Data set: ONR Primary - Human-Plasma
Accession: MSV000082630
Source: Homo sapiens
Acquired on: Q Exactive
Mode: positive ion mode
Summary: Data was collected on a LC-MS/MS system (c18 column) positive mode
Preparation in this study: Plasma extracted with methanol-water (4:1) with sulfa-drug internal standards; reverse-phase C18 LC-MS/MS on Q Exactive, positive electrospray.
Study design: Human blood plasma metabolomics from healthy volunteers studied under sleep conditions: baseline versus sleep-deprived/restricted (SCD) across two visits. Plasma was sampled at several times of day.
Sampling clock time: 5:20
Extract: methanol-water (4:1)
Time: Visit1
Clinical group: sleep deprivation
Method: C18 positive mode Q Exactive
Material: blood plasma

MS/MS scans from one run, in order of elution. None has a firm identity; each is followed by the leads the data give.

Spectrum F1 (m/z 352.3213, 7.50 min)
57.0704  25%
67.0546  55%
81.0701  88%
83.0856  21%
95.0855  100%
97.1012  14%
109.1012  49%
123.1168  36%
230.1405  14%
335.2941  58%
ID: Tentatively the lipid FA 22:3 (C22H38O2, [M+NH4]+). Estimated probability 0.50.
Peak formulas, by exact mass: 335.2941 C22H39O2+ (NH3 lost) | 123.1168 C9H15+ | 109.1012 C8H13+ | 97.1012 C7H13+ | 95.0855 C7H11+ | 83.0856 C6H11+ | 81.0701 C6H9+ | 67.0546 C5H7+ | 57.0704 C4H9+

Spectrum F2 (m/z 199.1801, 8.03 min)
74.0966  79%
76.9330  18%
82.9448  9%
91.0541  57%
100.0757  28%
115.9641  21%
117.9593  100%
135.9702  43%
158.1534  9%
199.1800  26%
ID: Ion formula probably C11H23N2O+. A better scan would help confirm this.

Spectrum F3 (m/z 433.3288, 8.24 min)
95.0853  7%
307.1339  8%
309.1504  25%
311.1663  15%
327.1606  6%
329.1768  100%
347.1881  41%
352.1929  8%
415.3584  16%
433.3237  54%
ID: Low-mass fragments fit 95.0853 C7H11+. No formula scored well. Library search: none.

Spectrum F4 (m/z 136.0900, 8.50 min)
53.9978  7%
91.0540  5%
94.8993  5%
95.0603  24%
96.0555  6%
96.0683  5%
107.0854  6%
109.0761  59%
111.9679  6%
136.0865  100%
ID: Low-mass fragments fit 107.0854 C8H11+, 91.0540 C7H7+. No formula scored well. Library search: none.

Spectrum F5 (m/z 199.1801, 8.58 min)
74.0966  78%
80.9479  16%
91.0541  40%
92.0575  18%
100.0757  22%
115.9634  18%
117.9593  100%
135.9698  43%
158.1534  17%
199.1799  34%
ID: Composition C11H23N2O+; not identified further. A better scan would help confirm this. Much of the strong signal is not assigned to this ion.

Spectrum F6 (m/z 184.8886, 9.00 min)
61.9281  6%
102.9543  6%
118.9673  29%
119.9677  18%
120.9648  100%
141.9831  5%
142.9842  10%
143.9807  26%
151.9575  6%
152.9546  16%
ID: Likely inorganic or metal-containing ion. Estimated probability 0.80.

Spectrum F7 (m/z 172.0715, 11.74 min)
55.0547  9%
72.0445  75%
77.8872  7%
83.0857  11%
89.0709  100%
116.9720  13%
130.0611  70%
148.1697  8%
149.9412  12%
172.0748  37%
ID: Ion formula probably C6H10N3O3+. Estimated probability 0.80.
Peak formulas, by exact mass: 130.0611 C4H8N3O2+ (C2H2O lost) | 89.0709 C3H9N2O+ (C3HNO2 lost) | 72.0445 C3H6NO+ | 55.0547 C4H7+

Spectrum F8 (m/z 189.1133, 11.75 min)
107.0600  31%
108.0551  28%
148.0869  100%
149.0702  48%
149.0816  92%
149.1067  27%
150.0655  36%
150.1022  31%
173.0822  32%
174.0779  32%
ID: Composition C10H13N4+; not identified further. A better scan would help confirm this. Estimated probability 0.98.
Peak formulas, by exact mass: 173.0822 C9H9N4+ (CH4 lost) | 150.1022 C8H12N3+ (C2HN lost) | 149.1067 C9H13N2+ (CN2 lost) | 149.0816 C7H9N4+ (C3H4 lost) | 148.0869 C8H10N3+ (C2H3N lost) | 108.0551 C5H6N3+ (C5H7N lost) | 107.0600 C6H7N2+ (C4H6N2 lost)

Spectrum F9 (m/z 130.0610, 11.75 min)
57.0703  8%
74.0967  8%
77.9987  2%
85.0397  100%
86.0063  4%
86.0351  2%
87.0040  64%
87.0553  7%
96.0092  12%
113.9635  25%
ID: Ion C4H8N3O2+, likely [M+H]+ of C4H7N3O2; structure open.

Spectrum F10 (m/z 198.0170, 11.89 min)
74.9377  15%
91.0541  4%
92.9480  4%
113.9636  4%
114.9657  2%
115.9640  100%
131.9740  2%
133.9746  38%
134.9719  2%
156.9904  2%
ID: Likely inorganic or metal-containing ion. Estimated probability 0.80.
